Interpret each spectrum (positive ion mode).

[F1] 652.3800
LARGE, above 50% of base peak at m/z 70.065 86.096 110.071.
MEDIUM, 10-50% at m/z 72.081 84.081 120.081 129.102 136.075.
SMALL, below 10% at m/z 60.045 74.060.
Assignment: Tentative composition C31H59NO11P+. Elutes at 358 s.
Fragment ions: 60.045 C2H6NO+ | 70.065 C4H8N+ | 72.081 C4H10N+ | 74.060 C3H8NO+ | 84.081 C5H10N+ | 86.096 C5H12N+ | 120.081 C8H10N+ | 136.075 C8H10NO+

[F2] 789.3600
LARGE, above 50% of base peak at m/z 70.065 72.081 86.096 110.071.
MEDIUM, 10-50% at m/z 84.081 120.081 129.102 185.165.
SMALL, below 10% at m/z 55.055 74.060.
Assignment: Fragments with one fitting formula: 129.102 C6H13N2O+, 120.081 C8H10N+, 110.071 C5H8N3+, 86.096 C5H12N+, 84.081 C5H10N+, 74.060 C3H8NO+, 72.081 C4H10N+, 70.065 C4H8N+. No confident formula. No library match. Elutes at 372 s.

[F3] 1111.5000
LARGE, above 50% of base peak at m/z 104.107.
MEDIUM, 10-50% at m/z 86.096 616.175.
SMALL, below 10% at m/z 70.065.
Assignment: Fragments with one fitting formula: 104.107 C5H14NO+, 86.096 C5H12N+. No confident formula. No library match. Elutes at 374 s.

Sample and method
Organism or sample type: Mus musculus
MS platform: Q Exactive
Preparation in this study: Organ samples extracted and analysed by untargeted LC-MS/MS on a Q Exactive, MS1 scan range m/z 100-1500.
This injection: sex: female
Dataset: ABX 3D Mouse Plates 22-28
Tags: 3DMouse
